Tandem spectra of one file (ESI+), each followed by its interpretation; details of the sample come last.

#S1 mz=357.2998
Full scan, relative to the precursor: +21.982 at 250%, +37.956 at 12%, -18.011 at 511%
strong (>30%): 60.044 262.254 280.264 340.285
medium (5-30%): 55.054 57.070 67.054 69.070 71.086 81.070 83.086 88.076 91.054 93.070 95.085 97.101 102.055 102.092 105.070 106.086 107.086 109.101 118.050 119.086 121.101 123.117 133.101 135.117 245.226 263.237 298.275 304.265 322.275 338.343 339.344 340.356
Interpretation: The ion is C21H41O4+. This ion alone may not settle the call. Much of the strong signal is not assigned to this ion. Observed at 4.7 min. Energy setting: 30.

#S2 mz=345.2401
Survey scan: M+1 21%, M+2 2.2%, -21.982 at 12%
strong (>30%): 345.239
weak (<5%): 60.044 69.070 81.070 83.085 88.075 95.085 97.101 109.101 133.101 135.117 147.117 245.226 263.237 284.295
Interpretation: Ion C20H34NaO3+, likely [M+Na]+ of C20H34O3; structure open. This ion alone may not settle the call. Estimated probability 0.77. Observed at 4.8 min. Energy setting: 30.
Peak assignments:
- 69.070 = C5H9+
- 81.070 = C6H9+
- 83.085 = C6H11+
- 95.085 = C7H11+
- 97.101 = C7H13+
- 109.101 = C8H13+
- 133.101 = C10H13+
- 135.117 = C10H15+
- 147.117 = C11H15+
- 245.226 = C18H29+
- 263.237 = C18H31O+ (loss of C2H3NaO2)
- 345.239 = precursor

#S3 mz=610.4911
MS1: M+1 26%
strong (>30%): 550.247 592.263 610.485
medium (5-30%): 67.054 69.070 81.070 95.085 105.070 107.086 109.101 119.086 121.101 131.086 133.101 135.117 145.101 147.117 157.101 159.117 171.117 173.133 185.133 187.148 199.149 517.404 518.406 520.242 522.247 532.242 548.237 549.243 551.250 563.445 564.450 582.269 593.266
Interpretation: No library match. No formula scored well. Neutral losses: C2H6O to 564.450. Small ions: 173.133 C13H17+, 171.117 C13H15+, 159.117 C12H15+, 157.101 C12H13+, 147.117 C11H15+, 145.101 C11H13+, 135.117 C10H15+, 133.101 C10H13+, 131.086 C10H11+, 121.101 C9H13+, 119.086 C9H11+, 109.101 C8H13+, 107.086 C8H11+, 105.070 C8H9+, 95.085 C7H11+, 81.070 C6H9+, 69.070 C5H9+, 67.054 C5H7+. Observed at 4.8 min. Energy setting: 30.

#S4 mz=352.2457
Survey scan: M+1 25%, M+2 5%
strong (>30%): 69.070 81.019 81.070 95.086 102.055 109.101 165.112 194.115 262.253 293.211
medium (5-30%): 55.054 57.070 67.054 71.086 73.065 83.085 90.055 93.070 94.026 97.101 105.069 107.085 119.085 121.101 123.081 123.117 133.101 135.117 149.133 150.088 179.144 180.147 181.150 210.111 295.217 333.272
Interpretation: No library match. No formula scored well. Small ions: 165.112 C7H17O4+, 149.133 C11H17+, 135.117 C10H15+, 133.101 C10H13+, 123.117 C9H15+, 123.081 C8H11O+, 121.101 C9H13+, 119.085 C9H11+, 109.101 C8H13+, 107.085 C8H11+, 105.069 C8H9+, 102.055 C4H8NO2+, 97.101 C7H13+, 95.086 C7H11+, 93.070 C7H9+, 90.055 C3H8NO2+, 83.085 C6H11+, 81.070 C6H9+, 73.065 C4H9O+, 71.086 C5H11+, 69.070 C5H9+, 67.054 C5H7+, 57.070 C4H9+, 55.054 C4H7+. Observed at 4.8 min. Energy setting: 30.

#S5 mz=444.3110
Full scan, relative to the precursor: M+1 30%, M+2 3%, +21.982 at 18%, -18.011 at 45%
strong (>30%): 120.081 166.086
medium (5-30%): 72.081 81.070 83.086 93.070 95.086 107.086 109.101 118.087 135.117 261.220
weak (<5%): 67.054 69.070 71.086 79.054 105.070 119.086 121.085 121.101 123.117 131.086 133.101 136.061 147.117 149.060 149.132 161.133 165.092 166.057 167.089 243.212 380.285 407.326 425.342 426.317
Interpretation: Probably FA 18:2 amide of tyrosine, C27H41NO4, as [M+H]+. Estimated probability 0.85. Observed at 4.8 min. Energy setting: 30.
Peak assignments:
- 69.070 = C5H9+
- 72.081 = C4H10N+
- 81.070 = C6H9+
- 83.086 = C6H11+
- 93.070 = C7H9+
- 95.086 = C7H11+
- 107.086 = C8H11+
- 109.101 = C8H13+
- 118.087 = C5H12NO2+
- 120.081 = C8H10N+
- 121.101 = C9H13+
- 135.117 = C10H15+
- 166.086 = C9H12NO2+

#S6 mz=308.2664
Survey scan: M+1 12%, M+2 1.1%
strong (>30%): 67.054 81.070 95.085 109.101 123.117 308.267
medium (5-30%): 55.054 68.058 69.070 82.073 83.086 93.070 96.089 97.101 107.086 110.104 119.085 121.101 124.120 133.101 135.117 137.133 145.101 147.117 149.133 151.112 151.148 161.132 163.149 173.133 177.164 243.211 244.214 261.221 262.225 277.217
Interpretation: Ion C20H35O2+, likely [M+H]+ of C20H34O2; structure open. Likely class: Fatty Acyls. The selected precursor is its M+1 isotope peak. Estimated probability 0.71. Observed at 4.9 min. Energy setting: 30.

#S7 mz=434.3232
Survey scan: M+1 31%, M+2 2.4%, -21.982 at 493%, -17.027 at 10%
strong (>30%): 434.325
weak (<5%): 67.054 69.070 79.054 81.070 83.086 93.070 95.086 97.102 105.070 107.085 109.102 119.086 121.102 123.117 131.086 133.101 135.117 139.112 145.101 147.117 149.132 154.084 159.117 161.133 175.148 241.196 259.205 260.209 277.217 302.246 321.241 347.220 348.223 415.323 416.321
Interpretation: Ion C24H45NNaO4+, likely [M+Na]+ of C24H45NO4; structure open. Likely class: Carboxylic acids and derivatives. This ion alone may not settle the call. Estimated probability 0.81. Observed at 4.9 min. Energy setting: 30.
Peak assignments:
- 67.054 = C5H7+
- 69.070 = C5H9+
- 79.054 = C6H7+
- 81.070 = C6H9+
- 83.086 = C6H11+
- 93.070 = C7H9+
- 95.086 = C7H11+
- 97.102 = C7H13+
- 105.070 = C8H9+
- 107.085 = C8H11+
- 109.102 = C8H13+
- 119.086 = C9H11+
- 121.102 = C9H13+
- 123.117 = C9H15+
- 131.086 = C10H11+
- 133.101 = C10H13+
- 135.117 = C10H15+
- 139.112 = C9H15O+
- 145.101 = C11H13+
- 147.117 = C11H15+
- 149.132 = C11H17+
- 154.084 = C6H13NNaO2+
- 159.117 = C12H15+
- 161.133 = C12H17+
- 175.148 = C13H19+
- 277.217 = C18H29O2+
- 302.246 = C18H33NNaO+
- 321.241 = C18H34NaO3+
- 347.220 = C19H32NaO4+ (loss of C5H13N)
- 434.325 = precursor

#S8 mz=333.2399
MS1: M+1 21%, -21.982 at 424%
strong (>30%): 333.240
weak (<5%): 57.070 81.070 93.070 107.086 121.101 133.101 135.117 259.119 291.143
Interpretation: The ion is C19H34NaO3+. This ion alone may not settle the call. Estimated probability 0.97. Observed at 4.9 min. Energy setting: 30.
Peak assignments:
- 57.070 = C4H9+
- 81.070 = C6H9+
- 93.070 = C7H9+
- 107.086 = C8H11+
- 121.101 = C9H13+
- 133.101 = C10H13+
- 135.117 = C10H15+
- 333.240 = precursor

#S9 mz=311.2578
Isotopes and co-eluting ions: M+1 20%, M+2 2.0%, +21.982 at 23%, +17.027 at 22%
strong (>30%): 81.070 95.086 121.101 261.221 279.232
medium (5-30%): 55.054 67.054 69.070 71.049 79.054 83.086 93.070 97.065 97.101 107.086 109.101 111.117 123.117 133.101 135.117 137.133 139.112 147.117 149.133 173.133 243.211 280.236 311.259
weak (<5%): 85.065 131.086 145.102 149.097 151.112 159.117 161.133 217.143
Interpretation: Probably FA 18:2;O methyl ester, C19H34O3, as [M+H]+. Estimated probability 0.79. Observed at 4.9 min. Energy setting: 30.
Peak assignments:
- 55.054 = C4H7+
- 67.054 = C5H7+
- 69.070 = C5H9+
- 71.049 = C4H7O+
- 79.054 = C6H7+
- 81.070 = C6H9+
- 83.086 = C6H11+
- 85.065 = C5H9O+
- 93.070 = C7H9+
- 95.086 = C7H11+
- 97.065 = C6H9O+
- 97.101 = C7H13+
- 107.086 = C8H11+
- 109.101 = C8H13+
- 111.117 = C8H15+
- 121.101 = C9H13+
- 123.117 = C9H15+
- 131.086 = C10H11+
- 133.101 = C10H13+
- 135.117 = C10H15+
- 137.133 = C10H17+
- 139.112 = C9H15O+
- 145.102 = C11H13+
- 147.117 = C11H15+
- 149.097 = C10H13O+
- 149.133 = C11H17+
- 159.117 = C12H15+
- 161.133 = C12H17+
- 243.211 = C18H27+ (loss of CH8O3)
- 261.221 = C18H29O+ (loss of CH6O2)
- 279.232 = C18H31O2+ (loss of CH4O)
- 311.259 = precursor

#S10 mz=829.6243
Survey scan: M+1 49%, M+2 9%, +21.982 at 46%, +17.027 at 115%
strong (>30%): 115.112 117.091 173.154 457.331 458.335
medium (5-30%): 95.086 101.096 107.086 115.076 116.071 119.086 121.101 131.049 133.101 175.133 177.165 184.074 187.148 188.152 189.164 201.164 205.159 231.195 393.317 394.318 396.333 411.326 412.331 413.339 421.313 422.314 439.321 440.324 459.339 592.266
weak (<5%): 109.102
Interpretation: Tentative composition C43H89O14+. This ion alone may not settle the call. Estimated probability 0.77. Observed at 4.9 min. Energy setting: 30.
Peak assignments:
- 95.086 = C7H11+
- 101.096 = C6H13O+
- 107.086 = C8H11+
- 109.102 = C8H13+
- 115.076 = C6H11O2+
- 115.112 = C7H15O+
- 117.091 = C6H13O2+
- 119.086 = C9H11+
- 121.101 = C9H13+
- 131.049 = C9H7O+
- 133.101 = C10H13+
- 173.154 = C10H21O2+
- 175.133 = C9H19O3+
- 187.148 = C14H19+
- 189.164 = C14H21+
- 201.164 = C15H21+
- 205.159 = C14H21O+
- 231.195 = C13H27O3+
- 393.317 = C28H41O+
- 411.326 = C28H43O2+
- 439.321 = C29H43O3+

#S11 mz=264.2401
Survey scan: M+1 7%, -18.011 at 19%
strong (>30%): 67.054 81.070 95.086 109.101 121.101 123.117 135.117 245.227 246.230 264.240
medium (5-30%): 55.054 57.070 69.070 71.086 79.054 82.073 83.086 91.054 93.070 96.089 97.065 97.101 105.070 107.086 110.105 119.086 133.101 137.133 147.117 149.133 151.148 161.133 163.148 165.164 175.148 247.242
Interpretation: A weak lead: FA 18:2, C18H32O2, [M+H-H2O]+. The selected precursor is its M+1 isotope peak. Estimated probability 0.50. Observed at 4.9 min. Energy setting: 30.

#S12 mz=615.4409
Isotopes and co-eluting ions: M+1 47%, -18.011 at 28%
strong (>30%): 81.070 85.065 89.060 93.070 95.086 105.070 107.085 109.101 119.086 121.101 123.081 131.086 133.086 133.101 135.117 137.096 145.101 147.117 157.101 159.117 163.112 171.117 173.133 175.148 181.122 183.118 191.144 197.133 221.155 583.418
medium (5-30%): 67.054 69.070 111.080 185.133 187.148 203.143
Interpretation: Tentative composition C41H59O4+. Estimated probability 0.64. Observed at 4.9 min. Energy setting: 30.
Peak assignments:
- 67.054 = C5H7+
- 69.070 = C5H9+
- 81.070 = C6H9+
- 85.065 = C5H9O+
- 93.070 = C7H9+
- 95.086 = C7H11+
- 105.070 = C8H9+
- 107.085 = C8H11+
- 109.101 = C8H13+
- 111.080 = C7H11O+
- 119.086 = C9H11+
- 121.101 = C9H13+
- 123.081 = C8H11O+
- 131.086 = C10H11+
- 133.101 = C10H13+
- 135.117 = C10H15+
- 137.096 = C9H13O+
- 145.101 = C11H13+
- 147.117 = C11H15+
- 157.101 = C12H13+
- 159.117 = C12H15+
- 163.112 = C11H15O+
- 171.117 = C13H15+
- 173.133 = C13H17+
- 175.148 = C13H19+
- 181.122 = C11H17O2+
- 183.118 = C14H15+
- 185.133 = C14H17+
- 187.148 = C14H19+
- 191.144 = C13H19O+
- 197.133 = C15H17+
- 203.143 = C14H19O+

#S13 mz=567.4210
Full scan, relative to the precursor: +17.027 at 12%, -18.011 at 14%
strong (>30%): 81.070 93.070 95.086 105.070 107.086 109.101 119.086 121.101 133.101 135.117 145.101 147.117 157.101 159.117 171.117 173.133 175.148 197.133 567.417
medium (5-30%): 69.070 123.117 131.086 137.096 143.086 161.133 169.101 183.116 185.133 187.148 195.117 199.149 201.164 209.132 211.148 223.148 549.398
Interpretation: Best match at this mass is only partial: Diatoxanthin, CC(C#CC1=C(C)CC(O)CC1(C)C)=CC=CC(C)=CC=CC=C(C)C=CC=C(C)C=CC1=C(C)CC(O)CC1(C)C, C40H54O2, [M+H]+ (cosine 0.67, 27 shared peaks). No formula scored well. Small ions: 173.133 C13H17+, 171.117 C13H15+, 169.101 C13H13+, 161.133 C12H17+, 159.117 C12H15+, 157.101 C12H13+, 147.117 C11H15+, 145.101 C11H13+, 143.086 C11H11+, 137.096 C9H13O+, 135.117 C10H15+, 133.101 C10H13+, 131.086 C10H11+, 123.117 C9H15+, 121.101 C9H13+, 119.086 C9H11+, 109.101 C8H13+, 107.086 C8H11+, 105.070 C8H9+, 95.086 C7H11+, 93.070 C7H9+, 81.070 C6H9+, 69.070 C5H9+. Observed at 4.9 min. Energy setting: 30.

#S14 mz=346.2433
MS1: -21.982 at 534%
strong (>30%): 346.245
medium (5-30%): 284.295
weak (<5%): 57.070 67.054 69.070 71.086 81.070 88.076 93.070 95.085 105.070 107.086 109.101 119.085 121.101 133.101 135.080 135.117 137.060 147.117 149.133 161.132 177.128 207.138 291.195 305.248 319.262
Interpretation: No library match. No formula scored well. Small ions: 135.117 C10H15+, 135.080 C9H11O+, 133.101 C10H13+, 121.101 C9H13+, 119.085 C9H11+, 109.101 C8H13+, 107.086 C8H11+, 105.070 C8H9+, 95.085 C7H11+, 93.070 C7H9+, 88.076 C4H10NO+, 81.070 C6H9+, 71.086 C5H11+, 69.070 C5H9+, 67.054 C5H7+, 57.070 C4H9+. Observed at 4.9 min. Energy setting: 30.

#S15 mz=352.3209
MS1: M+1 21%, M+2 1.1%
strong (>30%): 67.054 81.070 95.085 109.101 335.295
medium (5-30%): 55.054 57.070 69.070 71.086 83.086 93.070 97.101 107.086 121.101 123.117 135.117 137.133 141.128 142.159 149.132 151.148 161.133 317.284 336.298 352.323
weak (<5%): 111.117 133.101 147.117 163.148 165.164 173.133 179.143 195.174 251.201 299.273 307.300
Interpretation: A weak lead: FA 22:3, C22H38O2, [M+NH4]+. Estimated probability 0.51. Observed at 4.9 min. Energy setting: 30.
Peak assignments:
- 55.054 = C4H7+
- 57.070 = C4H9+
- 67.054 = C5H7+
- 69.070 = C5H9+
- 71.086 = C5H11+
- 81.070 = C6H9+
- 83.086 = C6H11+
- 93.070 = C7H9+
- 95.085 = C7H11+
- 97.101 = C7H13+
- 107.086 = C8H11+
- 109.101 = C8H13+
- 111.117 = C8H15+
- 121.101 = C9H13+
- 123.117 = C9H15+
- 133.101 = C10H13+
- 135.117 = C10H15+
- 137.133 = C10H17+
- 141.128 = C9H17O+
- 149.132 = C11H17+
- 151.148 = C11H19+
- 161.133 = C12H17+
- 195.174 = C13H23O+
- 299.273 = C22H35+ (loss of 2 H2O + NH3)
- 307.300 = C21H39O+ (loss of CH3NO)
- 317.284 = C22H37O+ (loss of H2O + NH3)
- 335.295 = C22H39O2+ (loss of NH3)
- 352.323 = precursor

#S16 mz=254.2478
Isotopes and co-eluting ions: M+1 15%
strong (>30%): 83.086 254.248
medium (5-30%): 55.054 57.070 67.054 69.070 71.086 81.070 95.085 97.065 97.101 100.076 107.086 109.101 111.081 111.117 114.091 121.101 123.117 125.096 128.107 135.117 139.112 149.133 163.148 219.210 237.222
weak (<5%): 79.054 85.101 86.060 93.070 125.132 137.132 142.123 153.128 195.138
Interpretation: Ion C16H32NO+, likely [M+H]+ of C16H31NO; structure open. Likely class: Fatty Acyls. Estimated probability 0.75. Observed at 4.9 min. Energy setting: 30.
Peak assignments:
- 55.054 = C4H7+
- 57.070 = C4H9+
- 67.054 = C5H7+
- 69.070 = C5H9+
- 71.086 = C5H11+
- 79.054 = C6H7+
- 81.070 = C6H9+
- 83.086 = C6H11+
- 85.101 = C6H13+
- 86.060 = C4H8NO+
- 93.070 = C7H9+
- 95.085 = C7H11+
- 97.065 = C6H9O+
- 97.101 = C7H13+
- 100.076 = C5H10NO+
- 107.086 = C8H11+
- 109.101 = C8H13+
- 111.081 = C7H11O+
- 111.117 = C8H15+
- 114.091 = C6H12NO+
- 121.101 = C9H13+
- 123.117 = C9H15+
- 125.096 = C8H13O+
- 125.132 = C9H17+
- 128.107 = C7H14NO+
- 135.117 = C10H15+
- 137.132 = C10H17+
- 139.112 = C9H15O+
- 142.123 = C8H16NO+
- 153.128 = C10H17O+
- 219.210 = C16H27+ (loss of H2O + NH3)
- 237.222 = C16H29O+ (loss of NH3)
- 254.248 = precursor

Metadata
Organism: Medicago sativa (alfalfa silage)
Acquired on: Thermo Orbitrap Exploris 120
Method: positive mode
Material: alfalfa silage
Treatment: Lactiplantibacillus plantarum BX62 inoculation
Sample metadata: factor: BX62 inoculation; sample source: BX62 Silage; chromatography: Reversed phase; Phenomenex Kinetex HILIC (50 x 2.1 mm, 2.6 μm)
Study: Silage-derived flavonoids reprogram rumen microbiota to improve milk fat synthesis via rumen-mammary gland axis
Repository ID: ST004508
